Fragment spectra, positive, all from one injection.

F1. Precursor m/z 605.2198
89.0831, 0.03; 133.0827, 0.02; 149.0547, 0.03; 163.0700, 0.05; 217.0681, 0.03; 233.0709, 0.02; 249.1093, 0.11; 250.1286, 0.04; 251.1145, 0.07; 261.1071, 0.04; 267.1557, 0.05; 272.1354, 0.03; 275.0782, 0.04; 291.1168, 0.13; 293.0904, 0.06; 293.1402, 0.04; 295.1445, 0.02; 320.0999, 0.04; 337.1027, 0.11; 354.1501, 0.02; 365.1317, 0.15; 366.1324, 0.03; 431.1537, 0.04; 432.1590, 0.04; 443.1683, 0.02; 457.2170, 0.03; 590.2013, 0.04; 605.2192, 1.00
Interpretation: Ion formula probably C28H38NaO13+. This scan alone may not settle the call. RT 207 s.

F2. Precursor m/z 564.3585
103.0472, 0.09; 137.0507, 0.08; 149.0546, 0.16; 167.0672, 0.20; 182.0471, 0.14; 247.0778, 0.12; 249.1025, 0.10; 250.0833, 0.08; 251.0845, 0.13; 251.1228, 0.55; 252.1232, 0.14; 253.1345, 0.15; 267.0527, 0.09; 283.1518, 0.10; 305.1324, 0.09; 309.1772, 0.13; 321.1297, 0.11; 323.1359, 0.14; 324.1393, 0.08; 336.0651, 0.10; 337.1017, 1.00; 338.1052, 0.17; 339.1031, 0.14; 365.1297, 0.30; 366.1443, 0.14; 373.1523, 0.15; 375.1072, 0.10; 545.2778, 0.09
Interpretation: Ion formula probably C24H54NO13+. This scan alone may not settle the call. Some main peaks are unassigned, so the spectrum may be mixed. RT 197 s.

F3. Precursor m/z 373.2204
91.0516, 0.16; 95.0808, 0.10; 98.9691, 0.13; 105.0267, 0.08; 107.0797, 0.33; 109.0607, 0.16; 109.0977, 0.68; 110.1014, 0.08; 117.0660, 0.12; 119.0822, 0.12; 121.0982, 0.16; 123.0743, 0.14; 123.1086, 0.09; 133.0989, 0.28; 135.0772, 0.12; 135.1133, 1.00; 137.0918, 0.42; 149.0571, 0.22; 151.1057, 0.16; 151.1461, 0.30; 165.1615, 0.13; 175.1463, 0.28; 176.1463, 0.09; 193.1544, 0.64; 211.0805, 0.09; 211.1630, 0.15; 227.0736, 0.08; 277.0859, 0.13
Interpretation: The ion is C19H33O7+. This scan alone may not settle the call. Some main peaks are unassigned, so the spectrum may be mixed. RT 230 s.

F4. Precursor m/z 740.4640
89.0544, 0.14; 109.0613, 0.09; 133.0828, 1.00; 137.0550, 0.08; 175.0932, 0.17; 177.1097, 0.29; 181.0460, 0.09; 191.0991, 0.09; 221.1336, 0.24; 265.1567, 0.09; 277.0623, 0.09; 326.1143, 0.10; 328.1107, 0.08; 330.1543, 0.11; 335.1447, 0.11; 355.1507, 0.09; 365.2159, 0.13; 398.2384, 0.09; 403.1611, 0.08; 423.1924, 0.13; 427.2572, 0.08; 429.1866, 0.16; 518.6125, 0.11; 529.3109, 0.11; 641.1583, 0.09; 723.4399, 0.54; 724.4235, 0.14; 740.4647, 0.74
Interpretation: Ion formula probably C32H70NO17+. This scan alone may not settle the call. RT 224 s.

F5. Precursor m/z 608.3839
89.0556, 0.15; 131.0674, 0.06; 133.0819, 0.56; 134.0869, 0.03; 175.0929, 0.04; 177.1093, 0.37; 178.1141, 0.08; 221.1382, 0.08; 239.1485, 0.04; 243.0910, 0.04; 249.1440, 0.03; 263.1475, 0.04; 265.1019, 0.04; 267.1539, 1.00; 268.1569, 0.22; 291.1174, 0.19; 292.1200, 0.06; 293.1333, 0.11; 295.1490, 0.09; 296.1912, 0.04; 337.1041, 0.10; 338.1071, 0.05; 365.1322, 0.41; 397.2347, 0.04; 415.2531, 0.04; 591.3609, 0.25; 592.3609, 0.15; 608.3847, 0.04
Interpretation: The ion is C26H58NO14+. This scan alone may not settle the call. Some main peaks are unassigned, so the spectrum may be mixed. RT 214 s.

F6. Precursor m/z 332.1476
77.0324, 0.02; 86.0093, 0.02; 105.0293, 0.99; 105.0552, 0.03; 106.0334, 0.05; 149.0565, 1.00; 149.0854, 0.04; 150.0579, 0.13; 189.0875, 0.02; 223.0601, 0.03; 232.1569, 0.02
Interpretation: The ion is C18H22NO5+. This scan alone may not settle the call. Some main peaks are unassigned, so the spectrum may be mixed. RT 192 s.

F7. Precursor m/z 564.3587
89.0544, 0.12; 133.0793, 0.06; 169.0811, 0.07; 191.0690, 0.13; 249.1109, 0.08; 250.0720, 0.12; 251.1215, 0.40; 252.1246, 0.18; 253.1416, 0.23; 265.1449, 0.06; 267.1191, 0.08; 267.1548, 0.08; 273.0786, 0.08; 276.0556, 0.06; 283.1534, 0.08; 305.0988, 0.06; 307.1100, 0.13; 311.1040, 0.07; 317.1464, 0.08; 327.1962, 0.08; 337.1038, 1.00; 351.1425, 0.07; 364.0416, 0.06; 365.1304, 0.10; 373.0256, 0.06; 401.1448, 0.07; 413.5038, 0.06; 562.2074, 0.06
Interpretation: Ion formula probably C24H54NO13+. This scan alone may not settle the call. Some main peaks are unassigned, so the spectrum may be mixed. RT 199 s.

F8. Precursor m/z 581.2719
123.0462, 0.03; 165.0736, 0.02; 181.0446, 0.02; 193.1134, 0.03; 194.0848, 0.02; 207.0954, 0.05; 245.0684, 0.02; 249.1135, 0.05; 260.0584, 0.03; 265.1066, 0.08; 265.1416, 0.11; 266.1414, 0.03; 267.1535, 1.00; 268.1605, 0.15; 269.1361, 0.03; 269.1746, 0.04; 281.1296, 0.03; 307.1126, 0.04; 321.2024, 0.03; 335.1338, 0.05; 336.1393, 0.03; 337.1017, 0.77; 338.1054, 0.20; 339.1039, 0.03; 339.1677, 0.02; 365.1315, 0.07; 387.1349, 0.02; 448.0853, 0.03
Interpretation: Ion formula probably C31H42NaO9+. This scan alone may not settle the call. Some main peaks are unassigned, so the spectrum may be mixed. RT 201 s.

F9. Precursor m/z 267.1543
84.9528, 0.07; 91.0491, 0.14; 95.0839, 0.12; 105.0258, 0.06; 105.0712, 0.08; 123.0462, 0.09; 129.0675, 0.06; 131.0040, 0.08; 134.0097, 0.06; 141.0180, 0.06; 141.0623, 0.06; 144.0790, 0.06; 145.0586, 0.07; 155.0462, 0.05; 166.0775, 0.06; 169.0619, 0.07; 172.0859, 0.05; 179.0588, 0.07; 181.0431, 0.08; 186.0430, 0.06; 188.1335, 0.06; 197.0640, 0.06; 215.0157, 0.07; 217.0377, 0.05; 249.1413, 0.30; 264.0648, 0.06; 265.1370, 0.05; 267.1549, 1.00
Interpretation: Ion formula probably C13H24NaO4+. This scan alone may not settle the call. RT 214 s.

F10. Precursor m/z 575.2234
123.0340, 0.07; 157.0778, 0.06; 187.1440, 0.07; 190.0872, 0.06; 219.0177, 0.07; 228.9699, 0.08; 233.0770, 0.08 [C11H14NaO4+]; 235.0799, 0.06 [C9H15O7+]; 243.0910, 0.05; 261.1088, 0.51 [C13H18NaO4+]; 262.1068, 0.05; 273.0817, 0.05; 313.1003, 0.06 [C25H13+]; 337.1041, 0.79 [C18H18NaO5+]; 338.1001, 0.24 [C16H18O8+•]; 339.2182, 0.06; 353.8572, 0.08; 362.0970, 0.09; 365.1333, 1.00 [C20H22NaO5+]; 366.1311, 0.33 [C18H22O8+•]; 367.1374, 0.06; 399.7664, 0.07; 469.1674, 0.06; 509.9070, 0.05; 510.8311, 0.08
Interpretation: Ion C31H36NaO9+, likely [M+Na]+ of C31H36O9; structure open. Confidence 0.77. RT 74 s.

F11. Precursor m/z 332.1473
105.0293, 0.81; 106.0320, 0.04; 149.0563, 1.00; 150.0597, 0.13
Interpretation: The ion is C18H22NO5+. This scan alone may not settle the call. Some main peaks are unassigned, so the spectrum may be mixed. RT 131 s.

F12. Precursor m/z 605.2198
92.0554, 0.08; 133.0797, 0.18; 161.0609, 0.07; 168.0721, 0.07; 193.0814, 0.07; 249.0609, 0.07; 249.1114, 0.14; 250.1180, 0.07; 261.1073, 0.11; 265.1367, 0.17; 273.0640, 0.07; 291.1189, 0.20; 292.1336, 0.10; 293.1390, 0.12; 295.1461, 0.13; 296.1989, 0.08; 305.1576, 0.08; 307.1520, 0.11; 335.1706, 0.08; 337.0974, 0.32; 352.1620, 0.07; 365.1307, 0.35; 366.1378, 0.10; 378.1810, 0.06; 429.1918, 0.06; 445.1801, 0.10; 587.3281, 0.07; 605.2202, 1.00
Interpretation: Ion formula probably C28H38NaO13+. This scan alone may not settle the call. RT 208 s.

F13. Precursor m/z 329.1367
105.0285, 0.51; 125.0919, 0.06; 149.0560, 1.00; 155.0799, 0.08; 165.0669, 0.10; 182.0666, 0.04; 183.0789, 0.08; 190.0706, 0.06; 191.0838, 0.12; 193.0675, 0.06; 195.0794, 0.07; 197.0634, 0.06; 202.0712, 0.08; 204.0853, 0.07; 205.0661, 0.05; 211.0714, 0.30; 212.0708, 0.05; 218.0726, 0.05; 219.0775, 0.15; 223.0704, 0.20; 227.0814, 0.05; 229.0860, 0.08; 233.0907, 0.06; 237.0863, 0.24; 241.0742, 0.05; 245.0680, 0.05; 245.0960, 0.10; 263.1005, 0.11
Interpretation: Ion formula probably C19H21O5+. Some main peaks are unassigned, so the spectrum may be mixed. RT 235 s.

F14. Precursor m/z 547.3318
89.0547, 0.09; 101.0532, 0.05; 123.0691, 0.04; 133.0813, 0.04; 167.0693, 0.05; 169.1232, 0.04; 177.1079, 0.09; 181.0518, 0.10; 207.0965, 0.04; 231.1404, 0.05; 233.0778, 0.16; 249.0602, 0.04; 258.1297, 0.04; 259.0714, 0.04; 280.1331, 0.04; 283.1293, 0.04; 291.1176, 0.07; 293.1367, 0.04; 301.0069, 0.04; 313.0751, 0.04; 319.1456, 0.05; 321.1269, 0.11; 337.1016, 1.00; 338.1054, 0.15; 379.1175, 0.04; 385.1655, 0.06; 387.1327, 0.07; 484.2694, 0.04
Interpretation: Ion formula probably C24H51O13+. This ion alone may not settle the call. Some main peaks are unassigned, so the spectrum may be mixed. RT 210 s.

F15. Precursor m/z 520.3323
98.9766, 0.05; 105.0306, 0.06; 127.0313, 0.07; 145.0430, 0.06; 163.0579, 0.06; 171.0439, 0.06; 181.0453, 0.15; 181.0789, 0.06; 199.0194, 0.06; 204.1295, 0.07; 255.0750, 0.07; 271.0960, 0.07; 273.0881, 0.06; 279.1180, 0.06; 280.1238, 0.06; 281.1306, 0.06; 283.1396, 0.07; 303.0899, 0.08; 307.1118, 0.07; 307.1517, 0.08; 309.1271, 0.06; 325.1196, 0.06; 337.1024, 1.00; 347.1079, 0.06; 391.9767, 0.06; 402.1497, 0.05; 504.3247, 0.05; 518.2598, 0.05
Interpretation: Ion formula probably C22H50NO12+. This scan alone may not settle the call. Some main peaks are unassigned, so the spectrum may be mixed. RT 196 s.

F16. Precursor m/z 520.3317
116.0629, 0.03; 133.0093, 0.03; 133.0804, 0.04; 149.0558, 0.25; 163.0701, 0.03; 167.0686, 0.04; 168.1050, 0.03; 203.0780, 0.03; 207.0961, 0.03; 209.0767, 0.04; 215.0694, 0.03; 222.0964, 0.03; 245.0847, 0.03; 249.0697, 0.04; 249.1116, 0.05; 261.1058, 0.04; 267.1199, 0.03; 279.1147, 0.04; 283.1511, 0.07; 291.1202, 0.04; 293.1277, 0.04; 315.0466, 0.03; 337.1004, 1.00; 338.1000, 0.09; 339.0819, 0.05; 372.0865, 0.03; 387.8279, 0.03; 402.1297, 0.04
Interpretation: The ion is C22H50NO12+. This scan alone may not settle the call. Some main peaks are unassigned, so the spectrum may be mixed. RT 195 s.

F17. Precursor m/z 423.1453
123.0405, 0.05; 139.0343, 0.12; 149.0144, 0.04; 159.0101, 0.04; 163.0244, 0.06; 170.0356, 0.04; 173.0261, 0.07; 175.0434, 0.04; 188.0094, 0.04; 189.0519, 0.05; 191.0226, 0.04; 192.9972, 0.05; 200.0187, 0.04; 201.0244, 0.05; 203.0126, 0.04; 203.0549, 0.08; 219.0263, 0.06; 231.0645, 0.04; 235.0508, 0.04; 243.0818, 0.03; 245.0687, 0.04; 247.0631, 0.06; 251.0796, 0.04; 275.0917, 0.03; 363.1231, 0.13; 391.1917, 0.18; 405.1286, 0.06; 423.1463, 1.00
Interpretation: Mass differences fit C2H4O2 to 363.1231, C6H12O6 to 243.0818. RT 18 s.

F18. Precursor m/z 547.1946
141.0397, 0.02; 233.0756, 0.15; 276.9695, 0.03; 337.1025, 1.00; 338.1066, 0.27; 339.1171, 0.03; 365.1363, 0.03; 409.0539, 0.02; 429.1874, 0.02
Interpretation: Tentative formulas, best first: C23H35N2O11S+, score 0.17. RT 105 s.

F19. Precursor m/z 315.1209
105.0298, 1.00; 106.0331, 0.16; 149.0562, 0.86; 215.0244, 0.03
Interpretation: [M+H]+ of C18H18O5; best candidate, uncertain: Diethylene glycol dibenzoate, O=C(OCCOCCOC(=O)c1ccccc1)c1ccccc1. Some main peaks are unassigned, so the spectrum may be mixed. RT 37 s.

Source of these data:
Sample origin: Homo sapiens
Instrument: maXis
Study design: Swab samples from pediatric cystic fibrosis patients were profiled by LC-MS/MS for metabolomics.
Method: maXis LC-MS/MS
Clinical group: pediatric cystic fibrosis
Study: Pediatric CF samples
